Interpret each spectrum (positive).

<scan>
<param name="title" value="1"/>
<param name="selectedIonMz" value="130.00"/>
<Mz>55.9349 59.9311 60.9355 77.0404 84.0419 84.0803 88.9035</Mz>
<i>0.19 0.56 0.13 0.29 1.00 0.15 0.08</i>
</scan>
Likely inorganic or metal-containing ion. This scan alone may not settle the call. (p = 0.78). RT = 4.0 min

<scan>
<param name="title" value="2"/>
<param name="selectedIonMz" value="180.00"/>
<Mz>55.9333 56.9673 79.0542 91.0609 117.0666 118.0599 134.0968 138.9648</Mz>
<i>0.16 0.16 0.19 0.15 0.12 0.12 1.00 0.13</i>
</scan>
Likely inorganic or metal-containing ion. This scan alone may not settle the call. (p = 0.78). RT = 4.0 min

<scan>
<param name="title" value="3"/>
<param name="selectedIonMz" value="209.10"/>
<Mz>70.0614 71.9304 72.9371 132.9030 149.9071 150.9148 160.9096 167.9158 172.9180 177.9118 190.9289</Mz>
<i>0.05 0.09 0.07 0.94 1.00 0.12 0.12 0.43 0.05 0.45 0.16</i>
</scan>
Likely inorganic or metal-containing ion. (p = 0.80). RT = 4.1 min

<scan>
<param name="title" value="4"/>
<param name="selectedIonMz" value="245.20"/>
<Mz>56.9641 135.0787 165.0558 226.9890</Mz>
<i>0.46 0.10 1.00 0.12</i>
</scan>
Likely inorganic or metal-containing ion. This scan alone may not settle the call. (p = 0.78). RT = 4.1 min

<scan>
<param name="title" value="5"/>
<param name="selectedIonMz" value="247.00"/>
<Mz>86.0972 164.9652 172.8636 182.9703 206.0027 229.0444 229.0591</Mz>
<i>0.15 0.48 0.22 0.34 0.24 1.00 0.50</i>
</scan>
Likely inorganic or metal-containing ion. This scan alone may not settle the call. (p = 0.78). RT = 4.1 min

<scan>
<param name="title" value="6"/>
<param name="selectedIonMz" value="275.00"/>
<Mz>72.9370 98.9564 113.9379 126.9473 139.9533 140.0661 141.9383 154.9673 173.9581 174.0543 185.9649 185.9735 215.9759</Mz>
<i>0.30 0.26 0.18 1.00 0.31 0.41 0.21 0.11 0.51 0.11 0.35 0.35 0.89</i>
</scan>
Likely inorganic or metal-containing ion. This scan alone may not settle the call. (p = 0.78). RT = 4.1 min

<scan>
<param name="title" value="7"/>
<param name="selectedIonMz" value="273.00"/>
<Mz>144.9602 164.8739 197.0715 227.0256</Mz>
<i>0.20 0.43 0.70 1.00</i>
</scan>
Likely inorganic or metal-containing ion. This scan alone may not settle the call. (p = 0.78). RT = 4.1 min

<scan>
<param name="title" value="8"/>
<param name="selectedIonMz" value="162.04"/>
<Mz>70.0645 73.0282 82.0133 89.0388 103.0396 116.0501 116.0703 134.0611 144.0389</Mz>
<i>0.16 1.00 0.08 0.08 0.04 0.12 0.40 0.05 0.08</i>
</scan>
Small ions: 73.0282 C3H5O2+. RT = 4.1 min

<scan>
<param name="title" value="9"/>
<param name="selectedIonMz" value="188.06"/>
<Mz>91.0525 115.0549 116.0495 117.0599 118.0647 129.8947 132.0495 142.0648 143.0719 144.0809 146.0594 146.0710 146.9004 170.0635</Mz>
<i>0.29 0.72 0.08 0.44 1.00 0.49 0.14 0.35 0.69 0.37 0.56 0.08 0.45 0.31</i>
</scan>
Likely inorganic or metal-containing ion. This scan alone may not settle the call. (p = 0.78). RT = 4.1 min

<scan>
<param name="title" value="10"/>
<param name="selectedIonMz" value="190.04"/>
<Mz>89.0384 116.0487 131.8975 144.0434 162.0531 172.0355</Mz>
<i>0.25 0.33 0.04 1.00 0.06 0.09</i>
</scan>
Likely inorganic or metal-containing ion. This scan alone may not settle the call. (p = 0.78). RT = 4.1 min

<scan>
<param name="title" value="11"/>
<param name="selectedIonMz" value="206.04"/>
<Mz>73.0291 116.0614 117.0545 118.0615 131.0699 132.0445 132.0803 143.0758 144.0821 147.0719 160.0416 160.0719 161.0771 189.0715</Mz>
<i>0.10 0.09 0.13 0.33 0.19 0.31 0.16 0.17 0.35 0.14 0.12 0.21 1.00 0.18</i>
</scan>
Likely siloxane background ion. This scan alone may not settle the call. (p = 0.93). RT = 4.1 min

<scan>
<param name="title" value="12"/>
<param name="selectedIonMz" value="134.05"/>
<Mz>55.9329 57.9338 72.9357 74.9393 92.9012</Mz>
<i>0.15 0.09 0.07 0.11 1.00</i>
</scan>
Likely inorganic or metal-containing ion. (p = 0.80). RT = 4.1 min

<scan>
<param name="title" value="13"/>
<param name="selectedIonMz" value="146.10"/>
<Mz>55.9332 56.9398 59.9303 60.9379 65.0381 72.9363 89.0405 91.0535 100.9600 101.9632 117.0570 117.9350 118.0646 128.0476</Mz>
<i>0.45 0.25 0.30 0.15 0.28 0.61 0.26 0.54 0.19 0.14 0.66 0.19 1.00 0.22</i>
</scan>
Likely inorganic or metal-containing ion. This scan alone may not settle the call. (p = 0.78). RT = 4.1 min

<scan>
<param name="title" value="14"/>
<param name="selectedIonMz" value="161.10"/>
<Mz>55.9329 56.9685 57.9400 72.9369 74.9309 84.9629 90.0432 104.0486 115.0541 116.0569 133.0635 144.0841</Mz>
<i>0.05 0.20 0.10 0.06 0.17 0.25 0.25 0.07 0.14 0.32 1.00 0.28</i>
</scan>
Likely inorganic or metal-containing ion. This scan alone may not settle the call. (p = 0.78). RT = 4.1 min

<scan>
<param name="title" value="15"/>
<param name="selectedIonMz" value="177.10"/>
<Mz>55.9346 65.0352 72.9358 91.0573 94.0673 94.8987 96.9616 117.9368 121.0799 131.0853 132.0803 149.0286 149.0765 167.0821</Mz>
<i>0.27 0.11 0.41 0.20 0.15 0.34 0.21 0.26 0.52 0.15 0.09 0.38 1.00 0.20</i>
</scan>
Small ions: 132.0803 C9H10N+. RT = 4.1 min

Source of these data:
Species: Mus musculus
MS platform: ABI Sciex 5600 TripleTOF
Material: serum
Treatment: none (chow diet)
Genotype: wild type
Run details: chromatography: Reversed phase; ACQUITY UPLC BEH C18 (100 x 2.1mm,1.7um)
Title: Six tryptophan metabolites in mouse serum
